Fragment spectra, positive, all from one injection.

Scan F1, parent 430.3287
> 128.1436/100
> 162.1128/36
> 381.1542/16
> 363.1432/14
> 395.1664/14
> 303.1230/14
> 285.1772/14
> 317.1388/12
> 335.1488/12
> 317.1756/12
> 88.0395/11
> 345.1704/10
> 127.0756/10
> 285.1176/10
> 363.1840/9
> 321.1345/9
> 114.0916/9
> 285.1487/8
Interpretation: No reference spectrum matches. Formula: undetermined. By mass alone: 162.1128 C7H16NO3+, 128.1436 C8H18N+, 127.0756 C7H11O2+, 114.0916 C6H12NO+, 88.0395 C3H6NO2+. It comes off at 442 s.

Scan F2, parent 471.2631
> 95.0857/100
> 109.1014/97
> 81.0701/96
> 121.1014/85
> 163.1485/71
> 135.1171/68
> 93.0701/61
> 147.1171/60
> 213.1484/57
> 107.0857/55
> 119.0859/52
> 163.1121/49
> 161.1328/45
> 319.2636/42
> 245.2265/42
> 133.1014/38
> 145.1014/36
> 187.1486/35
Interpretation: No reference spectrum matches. Formula: undetermined. By mass alone: 163.1485 C12H19+, 163.1121 C11H15O+, 161.1328 C12H17+, 147.1171 C11H15+, 145.1014 C11H13+, 135.1171 C10H15+, 133.1014 C10H13+, 121.1014 C9H13+, 119.0859 C9H11+, 109.1014 C8H13+, 107.0857 C8H11+, 95.0857 C7H11+, 93.0701 C7H9+, 81.0701 C6H9+. It comes off at 454 s.

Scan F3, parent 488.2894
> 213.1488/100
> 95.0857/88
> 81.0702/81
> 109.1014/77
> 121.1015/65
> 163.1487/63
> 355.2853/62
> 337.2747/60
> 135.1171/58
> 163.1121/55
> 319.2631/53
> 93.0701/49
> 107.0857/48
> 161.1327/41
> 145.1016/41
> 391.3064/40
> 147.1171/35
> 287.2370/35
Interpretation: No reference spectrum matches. Formula: undetermined. By mass alone: 163.1487 C12H19+, 163.1121 C11H15O+, 161.1327 C12H17+, 147.1171 C11H15+, 145.1016 C11H13+, 135.1171 C10H15+, 121.1015 C9H13+, 109.1014 C8H13+, 107.0857 C8H11+, 95.0857 C7H11+, 93.0701 C7H9+, 81.0702 C6H9+. It comes off at 454 s.

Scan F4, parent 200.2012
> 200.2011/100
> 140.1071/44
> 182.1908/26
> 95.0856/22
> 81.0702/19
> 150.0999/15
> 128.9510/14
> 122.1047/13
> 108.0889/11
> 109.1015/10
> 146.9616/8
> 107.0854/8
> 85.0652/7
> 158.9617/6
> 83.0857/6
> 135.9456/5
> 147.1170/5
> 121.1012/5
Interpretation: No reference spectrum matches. Formula: undetermined. By mass alone: 85.0652 C5H9O+, 83.0857 C6H11+. It comes off at 456 s.

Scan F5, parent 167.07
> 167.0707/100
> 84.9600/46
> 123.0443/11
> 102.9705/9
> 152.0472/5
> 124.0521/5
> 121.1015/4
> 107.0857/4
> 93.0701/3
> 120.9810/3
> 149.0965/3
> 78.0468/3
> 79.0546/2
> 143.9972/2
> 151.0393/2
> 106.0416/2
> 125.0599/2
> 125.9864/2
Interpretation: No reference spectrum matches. Formula: undetermined. By mass alone: 123.0443 C7H7O2+, 107.0857 C8H11+, 93.0701 C7H9+, 79.0546 C6H7+. It comes off at 459 s.

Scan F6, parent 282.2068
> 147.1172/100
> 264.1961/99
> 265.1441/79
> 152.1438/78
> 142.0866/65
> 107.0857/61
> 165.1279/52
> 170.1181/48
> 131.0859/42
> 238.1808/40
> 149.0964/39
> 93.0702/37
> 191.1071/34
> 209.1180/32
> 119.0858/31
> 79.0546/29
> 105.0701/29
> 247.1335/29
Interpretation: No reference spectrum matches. Formula: undetermined. By mass alone: 170.1181 C9H16NO2+, 165.1279 C11H17O+, 152.1438 C10H18N+, 149.0964 C10H13O+, 147.1172 C11H15+, 142.0866 C7H12NO2+, 119.0858 C9H11+, 107.0857 C8H11+, 105.0701 C8H9+, 93.0702 C7H9+, 79.0546 C6H7+. It comes off at 465 s.

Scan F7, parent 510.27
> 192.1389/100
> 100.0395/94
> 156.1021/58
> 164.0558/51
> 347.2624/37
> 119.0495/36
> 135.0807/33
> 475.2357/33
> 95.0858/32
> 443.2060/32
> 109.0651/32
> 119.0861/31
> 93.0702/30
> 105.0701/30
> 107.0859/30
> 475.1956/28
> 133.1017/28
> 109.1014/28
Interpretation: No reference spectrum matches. Formula: undetermined. By mass alone: 156.1021 C8H14NO2+, 135.0807 C9H11O+, 133.1017 C10H13+, 119.0861 C9H11+, 109.1014 C8H13+, 109.0651 C7H9O+, 107.0859 C8H11+, 105.0701 C8H9+, 100.0395 C4H6NO2+, 95.0858 C7H11+, 93.0702 C7H9+. It comes off at 468 s.

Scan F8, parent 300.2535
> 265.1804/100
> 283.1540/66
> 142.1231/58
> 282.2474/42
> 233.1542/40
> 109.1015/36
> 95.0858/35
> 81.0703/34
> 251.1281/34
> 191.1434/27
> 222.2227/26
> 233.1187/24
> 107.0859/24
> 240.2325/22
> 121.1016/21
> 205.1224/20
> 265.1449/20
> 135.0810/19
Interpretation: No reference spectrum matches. Formula: undetermined. By mass alone: 142.1231 C8H16NO+, 109.1015 C8H13+, 95.0858 C7H11+, 81.0703 C6H9+. It comes off at 470 s.

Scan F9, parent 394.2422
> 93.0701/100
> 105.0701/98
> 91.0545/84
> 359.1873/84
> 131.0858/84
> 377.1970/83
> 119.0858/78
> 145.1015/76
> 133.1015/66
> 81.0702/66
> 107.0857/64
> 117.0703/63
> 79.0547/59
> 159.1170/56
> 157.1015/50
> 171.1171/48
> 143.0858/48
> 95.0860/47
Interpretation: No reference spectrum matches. Formula: undetermined. By mass alone: 171.1171 C13H15+, 159.1170 C12H15+, 157.1015 C12H13+, 145.1015 C11H13+, 143.0858 C11H11+, 133.1015 C10H13+, 131.0858 C10H11+, 119.0858 C9H11+, 117.0703 C9H9+, 107.0857 C8H11+, 105.0701 C8H9+, 95.0860 C7H11+, 93.0701 C7H9+, 91.0545 C7H7+, 81.0702 C6H9+, 79.0547 C6H7+. Commonly read as 91.0545 (benzyl or tropylium), though other structures fit. It comes off at 474 s.

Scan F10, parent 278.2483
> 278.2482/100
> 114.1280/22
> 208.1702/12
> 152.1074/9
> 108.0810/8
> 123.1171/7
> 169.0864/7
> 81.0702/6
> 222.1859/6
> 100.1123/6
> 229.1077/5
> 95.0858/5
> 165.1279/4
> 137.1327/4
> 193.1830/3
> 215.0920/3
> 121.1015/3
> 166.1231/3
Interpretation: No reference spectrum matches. Formula: undetermined. By mass alone: 166.1231 C10H16NO+, 165.1279 C11H17O+, 152.1074 C9H14NO+, 137.1327 C10H17+, 123.1171 C9H15+, 121.1015 C9H13+, 114.1280 C7H16N+, 108.0810 C7H10N+, 100.1123 C6H14N+, 95.0858 C7H11+, 81.0702 C6H9+. It comes off at 476 s.

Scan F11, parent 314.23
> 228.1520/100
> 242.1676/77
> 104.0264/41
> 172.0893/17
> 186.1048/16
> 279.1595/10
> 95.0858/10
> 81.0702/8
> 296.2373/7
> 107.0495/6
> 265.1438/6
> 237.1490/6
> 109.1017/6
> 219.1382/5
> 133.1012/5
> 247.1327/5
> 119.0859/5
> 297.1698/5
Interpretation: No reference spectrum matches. Formula: undetermined. By mass alone: 109.1017 C8H13+, 107.0495 C7H7O+, 95.0858 C7H11+, 81.0702 C6H9+. It comes off at 480 s.

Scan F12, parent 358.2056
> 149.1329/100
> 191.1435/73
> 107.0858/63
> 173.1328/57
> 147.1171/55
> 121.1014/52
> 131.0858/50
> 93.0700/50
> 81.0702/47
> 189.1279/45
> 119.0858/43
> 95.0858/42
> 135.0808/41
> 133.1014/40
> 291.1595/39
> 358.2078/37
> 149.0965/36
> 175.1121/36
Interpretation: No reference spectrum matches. Formula: undetermined. By mass alone: 173.1328 C13H17+, 149.1329 C11H17+, 149.0965 C10H13O+, 147.1171 C11H15+, 135.0808 C9H11O+, 133.1014 C10H13+, 131.0858 C10H11+, 121.1014 C9H13+, 119.0858 C9H11+, 107.0858 C8H11+, 95.0858 C7H11+, 93.0700 C7H9+, 81.0702 C6H9+. It comes off at 492 s.

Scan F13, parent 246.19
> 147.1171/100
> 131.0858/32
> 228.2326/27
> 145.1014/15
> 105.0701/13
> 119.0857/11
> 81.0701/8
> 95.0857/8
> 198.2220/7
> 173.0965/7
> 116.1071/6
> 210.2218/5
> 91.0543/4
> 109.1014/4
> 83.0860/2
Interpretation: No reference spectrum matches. Formula: undetermined. By mass alone: 116.1071 C6H14NO+. It comes off at 494 s.

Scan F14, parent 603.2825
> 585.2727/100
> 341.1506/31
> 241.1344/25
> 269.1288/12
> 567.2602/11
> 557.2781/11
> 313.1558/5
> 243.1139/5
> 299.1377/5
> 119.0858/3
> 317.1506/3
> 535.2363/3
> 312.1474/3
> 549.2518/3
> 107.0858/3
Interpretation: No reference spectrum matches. Formula: undetermined. It comes off at 499 s.

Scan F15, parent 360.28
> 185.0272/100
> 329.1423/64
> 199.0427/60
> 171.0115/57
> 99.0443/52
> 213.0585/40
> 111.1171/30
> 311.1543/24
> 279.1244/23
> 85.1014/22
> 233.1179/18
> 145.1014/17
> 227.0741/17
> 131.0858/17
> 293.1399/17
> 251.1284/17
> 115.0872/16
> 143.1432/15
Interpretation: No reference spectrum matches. Formula: undetermined. By mass alone: 145.1014 C11H13+, 143.1432 C9H19O+, 131.0858 C10H11+, 115.0872 C5H11N2O+, 111.1171 C8H15+, 99.0443 C5H7O2+, 85.1014 C6H13+. It comes off at 500 s.

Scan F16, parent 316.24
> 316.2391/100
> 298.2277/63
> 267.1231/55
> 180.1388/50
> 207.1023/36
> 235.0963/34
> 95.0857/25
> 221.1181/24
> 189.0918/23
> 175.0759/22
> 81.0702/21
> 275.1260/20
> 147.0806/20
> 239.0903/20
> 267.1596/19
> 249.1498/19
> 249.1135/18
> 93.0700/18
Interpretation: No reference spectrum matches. Formula: undetermined. By mass alone: 95.0857 C7H11+, 93.0700 C7H9+, 81.0702 C6H9+. It comes off at 503 s.

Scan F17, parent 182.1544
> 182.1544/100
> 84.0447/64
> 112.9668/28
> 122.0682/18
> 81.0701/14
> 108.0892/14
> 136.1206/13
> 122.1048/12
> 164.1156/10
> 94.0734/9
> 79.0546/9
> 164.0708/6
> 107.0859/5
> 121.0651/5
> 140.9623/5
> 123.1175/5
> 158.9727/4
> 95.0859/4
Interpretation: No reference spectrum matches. Formula: undetermined. By mass alone: 123.1175 C9H15+, 107.0859 C8H11+, 95.0859 C7H11+, 84.0447 C4H6NO+, 81.0701 C6H9+, 79.0546 C6H7+. Commonly read as 84.0447 (glutamate or glutamine fragment), though other structures fit. It comes off at 504 s.

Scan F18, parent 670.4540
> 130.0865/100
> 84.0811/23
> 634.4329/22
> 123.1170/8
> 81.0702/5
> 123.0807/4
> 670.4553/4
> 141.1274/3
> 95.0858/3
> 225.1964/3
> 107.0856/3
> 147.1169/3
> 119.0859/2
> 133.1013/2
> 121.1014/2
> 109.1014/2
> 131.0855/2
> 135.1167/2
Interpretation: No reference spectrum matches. Formula: undetermined. By mass alone: 130.0865 C6H12NO2+, 123.1170 C9H15+, 84.0811 C5H10N+, 81.0702 C6H9+. Commonly read as 84.0811 (lysine or pipecolate immonium), though other structures fit. It comes off at 508 s.

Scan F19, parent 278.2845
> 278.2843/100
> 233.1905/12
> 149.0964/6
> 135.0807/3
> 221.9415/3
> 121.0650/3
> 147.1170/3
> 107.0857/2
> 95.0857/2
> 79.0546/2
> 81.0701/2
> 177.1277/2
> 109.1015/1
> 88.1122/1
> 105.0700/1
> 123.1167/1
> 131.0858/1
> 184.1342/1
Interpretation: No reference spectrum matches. Formula: undetermined. By mass alone: 123.1167 C9H15+, 109.1015 C8H13+, 107.0857 C8H11+, 95.0857 C7H11+, 88.1122 C5H14N+, 81.0701 C6H9+, 79.0546 C6H7+. It comes off at 523 s.

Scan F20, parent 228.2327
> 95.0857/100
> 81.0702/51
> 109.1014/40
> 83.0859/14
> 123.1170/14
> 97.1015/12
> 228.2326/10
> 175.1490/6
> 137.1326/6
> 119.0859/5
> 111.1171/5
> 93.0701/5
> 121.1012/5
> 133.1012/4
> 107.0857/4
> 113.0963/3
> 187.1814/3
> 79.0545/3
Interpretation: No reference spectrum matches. Formula: undetermined. By mass alone: 111.1171 C8H15+, 97.1015 C7H13+, 83.0859 C6H11+. It comes off at 524 s.

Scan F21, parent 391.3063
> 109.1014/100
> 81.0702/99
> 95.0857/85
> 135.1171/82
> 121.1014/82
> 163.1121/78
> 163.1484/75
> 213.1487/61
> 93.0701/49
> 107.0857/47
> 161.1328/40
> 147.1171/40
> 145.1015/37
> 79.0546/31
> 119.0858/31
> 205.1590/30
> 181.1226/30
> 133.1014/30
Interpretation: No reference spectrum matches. Formula: undetermined. By mass alone: 163.1484 C12H19+, 163.1121 C11H15O+, 161.1328 C12H17+, 147.1171 C11H15+, 145.1015 C11H13+, 135.1171 C10H15+, 133.1014 C10H13+, 121.1014 C9H13+, 119.0858 C9H11+, 109.1014 C8H13+, 107.0857 C8H11+, 95.0857 C7H11+, 93.0701 C7H9+, 81.0702 C6H9+, 79.0546 C6H7+. It comes off at 537 s.

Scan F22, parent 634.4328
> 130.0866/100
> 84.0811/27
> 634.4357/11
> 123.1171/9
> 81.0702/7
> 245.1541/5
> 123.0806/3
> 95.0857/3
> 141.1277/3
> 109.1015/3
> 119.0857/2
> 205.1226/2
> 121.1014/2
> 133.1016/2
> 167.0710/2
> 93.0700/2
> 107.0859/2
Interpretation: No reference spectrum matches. Formula: undetermined. By mass alone: 130.0866 C6H12NO2+, 123.1171 C9H15+, 84.0811 C5H10N+, 81.0702 C6H9+. Commonly read as 84.0811 (lysine or pipecolate immonium), though other structures fit. It comes off at 541 s.

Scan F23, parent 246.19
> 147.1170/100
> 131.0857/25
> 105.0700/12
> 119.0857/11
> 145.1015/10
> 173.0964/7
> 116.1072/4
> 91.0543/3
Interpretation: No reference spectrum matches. Formula: undetermined. It comes off at 547 s.

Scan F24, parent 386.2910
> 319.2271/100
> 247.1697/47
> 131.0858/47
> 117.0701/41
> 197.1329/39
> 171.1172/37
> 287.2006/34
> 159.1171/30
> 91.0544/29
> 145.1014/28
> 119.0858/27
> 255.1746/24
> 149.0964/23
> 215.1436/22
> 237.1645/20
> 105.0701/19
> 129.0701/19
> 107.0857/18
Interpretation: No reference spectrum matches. Formula: undetermined. By mass alone: 171.1172 C13H15+, 159.1171 C12H15+, 149.0964 C10H13O+, 145.1014 C11H13+, 131.0858 C10H11+, 129.0701 C10H9+, 119.0858 C9H11+, 117.0701 C9H9+, 107.0857 C8H11+, 105.0701 C8H9+, 91.0544 C7H7+. Commonly read as 91.0544 (benzyl or tropylium), though other structures fit. It comes off at 562 s.

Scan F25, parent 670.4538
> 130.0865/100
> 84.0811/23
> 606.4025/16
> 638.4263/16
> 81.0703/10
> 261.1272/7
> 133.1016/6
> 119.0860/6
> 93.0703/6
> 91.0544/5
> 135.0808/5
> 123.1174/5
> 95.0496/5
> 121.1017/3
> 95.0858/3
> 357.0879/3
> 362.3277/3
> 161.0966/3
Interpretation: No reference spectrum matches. Formula: undetermined. By mass alone: 135.0808 C9H11O+, 133.1016 C10H13+, 130.0865 C6H12NO2+, 123.1174 C9H15+, 119.0860 C9H11+, 95.0496 C6H7O+, 93.0703 C7H9+, 91.0544 C7H7+, 84.0811 C5H10N+, 81.0703 C6H9+. Commonly read as 84.0811 (lysine or pipecolate immonium), though other structures fit. It comes off at 565 s.

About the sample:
Source given for the study: environmental samples
Mass spectrometer: Q Exactive
Study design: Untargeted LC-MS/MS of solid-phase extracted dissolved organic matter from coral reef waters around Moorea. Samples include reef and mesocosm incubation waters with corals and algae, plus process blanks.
Extract: solid-phase extraction (PPL)
Material: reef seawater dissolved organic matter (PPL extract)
Setting: coral reef, Moorea
Project: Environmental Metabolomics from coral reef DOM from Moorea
